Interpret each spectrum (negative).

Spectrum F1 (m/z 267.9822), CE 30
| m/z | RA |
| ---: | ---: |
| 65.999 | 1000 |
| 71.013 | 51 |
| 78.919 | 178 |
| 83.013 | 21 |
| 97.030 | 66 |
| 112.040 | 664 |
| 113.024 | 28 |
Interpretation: Likely inorganic or metal-containing ion. This scan alone may not settle the call. The spectrum may be mixed. RT 47 s.

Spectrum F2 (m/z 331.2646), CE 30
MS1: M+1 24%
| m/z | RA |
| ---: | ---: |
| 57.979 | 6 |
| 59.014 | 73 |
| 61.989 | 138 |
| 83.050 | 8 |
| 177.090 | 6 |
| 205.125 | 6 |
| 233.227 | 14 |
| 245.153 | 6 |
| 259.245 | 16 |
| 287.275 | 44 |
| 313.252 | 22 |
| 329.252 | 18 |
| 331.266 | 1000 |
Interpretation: Losses from the precursor: H2O to 313.252, CO2 to 287.275. The ion is C22H35O2-. RT 47 s.

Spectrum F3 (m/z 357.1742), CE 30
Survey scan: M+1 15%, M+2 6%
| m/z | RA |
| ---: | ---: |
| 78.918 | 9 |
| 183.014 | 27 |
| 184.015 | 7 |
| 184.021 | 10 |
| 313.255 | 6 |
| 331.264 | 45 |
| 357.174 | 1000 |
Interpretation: Best ion formula, uncertain: C19H22FN4O2-. This scan alone may not settle the call. RT 47 s.

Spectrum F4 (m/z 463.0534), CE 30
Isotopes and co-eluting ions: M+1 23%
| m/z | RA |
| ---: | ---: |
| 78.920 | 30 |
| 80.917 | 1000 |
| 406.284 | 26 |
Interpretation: Likely inorganic or metal-containing ion. RT 48 s.

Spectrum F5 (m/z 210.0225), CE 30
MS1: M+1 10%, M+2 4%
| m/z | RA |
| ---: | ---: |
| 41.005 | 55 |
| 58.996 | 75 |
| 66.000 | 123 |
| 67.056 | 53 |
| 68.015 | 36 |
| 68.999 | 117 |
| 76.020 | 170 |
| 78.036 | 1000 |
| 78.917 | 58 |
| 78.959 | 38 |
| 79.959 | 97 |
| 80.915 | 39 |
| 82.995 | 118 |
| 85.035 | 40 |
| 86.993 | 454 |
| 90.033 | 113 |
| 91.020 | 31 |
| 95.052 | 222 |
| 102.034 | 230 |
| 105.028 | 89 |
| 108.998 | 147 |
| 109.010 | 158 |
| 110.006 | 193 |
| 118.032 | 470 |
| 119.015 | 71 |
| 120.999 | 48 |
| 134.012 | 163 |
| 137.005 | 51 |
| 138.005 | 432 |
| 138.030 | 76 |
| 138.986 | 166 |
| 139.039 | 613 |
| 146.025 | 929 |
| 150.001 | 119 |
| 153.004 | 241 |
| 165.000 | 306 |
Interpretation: Losses from the precursor: CH3NO to 165.000, C2H4O2 to 150.001. Best ion formula, uncertain: C9H8NO3S-. RT 48 s.

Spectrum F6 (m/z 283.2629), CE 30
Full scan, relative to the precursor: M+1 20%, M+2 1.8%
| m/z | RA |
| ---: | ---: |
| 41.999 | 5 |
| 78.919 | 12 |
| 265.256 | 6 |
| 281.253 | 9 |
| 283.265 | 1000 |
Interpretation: The ion is C18H35O2-. This scan alone may not settle the call. RT 49 s.

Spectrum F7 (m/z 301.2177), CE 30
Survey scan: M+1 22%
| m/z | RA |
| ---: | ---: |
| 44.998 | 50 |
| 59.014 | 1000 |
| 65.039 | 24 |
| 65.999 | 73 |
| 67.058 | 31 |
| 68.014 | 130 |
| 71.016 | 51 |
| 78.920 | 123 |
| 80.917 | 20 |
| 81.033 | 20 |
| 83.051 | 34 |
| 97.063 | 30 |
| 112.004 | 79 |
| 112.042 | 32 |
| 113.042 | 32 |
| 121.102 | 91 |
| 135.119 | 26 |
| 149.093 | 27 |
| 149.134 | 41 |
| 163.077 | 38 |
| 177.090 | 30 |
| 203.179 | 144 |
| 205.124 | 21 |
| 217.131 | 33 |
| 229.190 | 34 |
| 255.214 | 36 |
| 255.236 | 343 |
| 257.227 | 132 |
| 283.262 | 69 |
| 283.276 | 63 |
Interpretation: Losses from the precursor: CO2 to 257.227. Likely formula C20H30O2 ([M-H]-, ion C20H29O2-). This scan alone may not settle the call. RT 49 s.

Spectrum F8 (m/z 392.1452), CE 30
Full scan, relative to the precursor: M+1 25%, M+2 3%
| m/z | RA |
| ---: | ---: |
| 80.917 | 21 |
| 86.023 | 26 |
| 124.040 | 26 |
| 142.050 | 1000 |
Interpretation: Candidate ion formulas, none certain: C18H22N3O7- (score 0.63, explains 85%); C16H27NO8P- (score 0.12, explains 92%). Top candidate: [M-H]- of C18H23N3O7. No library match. RT 49 s.

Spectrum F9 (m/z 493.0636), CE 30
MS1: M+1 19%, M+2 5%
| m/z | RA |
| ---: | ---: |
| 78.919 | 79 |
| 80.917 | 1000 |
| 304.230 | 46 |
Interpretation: Likely inorganic or metal-containing ion. This scan alone may not settle the call. RT 49 s.

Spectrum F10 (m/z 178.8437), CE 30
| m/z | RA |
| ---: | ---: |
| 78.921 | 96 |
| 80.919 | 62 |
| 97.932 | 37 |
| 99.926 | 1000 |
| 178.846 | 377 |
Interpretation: Likely inorganic or metal-containing ion. RT 50 s.

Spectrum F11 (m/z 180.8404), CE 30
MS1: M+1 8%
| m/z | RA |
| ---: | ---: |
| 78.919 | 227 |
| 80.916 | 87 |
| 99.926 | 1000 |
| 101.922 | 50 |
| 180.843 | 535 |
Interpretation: Likely inorganic or metal-containing ion. RT 50 s.

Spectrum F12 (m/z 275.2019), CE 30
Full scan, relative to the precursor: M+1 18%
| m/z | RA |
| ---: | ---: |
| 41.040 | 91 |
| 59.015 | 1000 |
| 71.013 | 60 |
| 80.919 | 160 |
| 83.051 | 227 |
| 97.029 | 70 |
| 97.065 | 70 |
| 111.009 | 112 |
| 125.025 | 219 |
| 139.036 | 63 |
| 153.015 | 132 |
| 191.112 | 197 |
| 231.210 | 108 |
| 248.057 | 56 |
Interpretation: Best ion formula, uncertain: C18H27O2-. RT 50 s.

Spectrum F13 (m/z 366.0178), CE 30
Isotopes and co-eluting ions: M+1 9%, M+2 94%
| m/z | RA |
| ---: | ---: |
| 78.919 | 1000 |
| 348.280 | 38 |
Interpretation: Candidate ion formulas, none certain: C12H17BrNO7- (score 0.17, explains 82%). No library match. RT 50 s.

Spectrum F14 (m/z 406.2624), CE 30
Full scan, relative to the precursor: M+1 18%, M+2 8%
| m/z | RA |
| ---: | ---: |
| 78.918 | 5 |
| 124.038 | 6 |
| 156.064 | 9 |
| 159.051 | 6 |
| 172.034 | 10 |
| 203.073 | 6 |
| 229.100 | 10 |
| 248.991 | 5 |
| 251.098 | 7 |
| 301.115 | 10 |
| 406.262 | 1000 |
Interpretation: The ion is C20H40NO5S-. This scan alone may not settle the call. RT 50 s.

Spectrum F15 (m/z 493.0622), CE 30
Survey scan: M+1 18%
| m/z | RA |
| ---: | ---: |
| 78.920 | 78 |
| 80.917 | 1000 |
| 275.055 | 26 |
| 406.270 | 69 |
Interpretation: Likely inorganic or metal-containing ion. This scan alone may not settle the call. RT 50 s.

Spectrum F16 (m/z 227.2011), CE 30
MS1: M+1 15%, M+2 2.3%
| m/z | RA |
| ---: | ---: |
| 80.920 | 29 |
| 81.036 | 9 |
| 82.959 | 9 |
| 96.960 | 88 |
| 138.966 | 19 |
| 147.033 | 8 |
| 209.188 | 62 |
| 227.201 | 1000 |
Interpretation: Likely formula C14H28O2 ([M-H]-, ion C14H27O2-). RT 51 s.

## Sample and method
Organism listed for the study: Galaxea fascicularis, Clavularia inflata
Acquired on: ABI Sciex 6600 TripleTOF
Run details: material: whole coral holobiont; treatment: control (27 °C); method: HILIC, negative mode; time: 72 h; chromatography: HILIC; ACQUITY UPLC BEH Amide (100 x 2.1mm,1.7um)
Study: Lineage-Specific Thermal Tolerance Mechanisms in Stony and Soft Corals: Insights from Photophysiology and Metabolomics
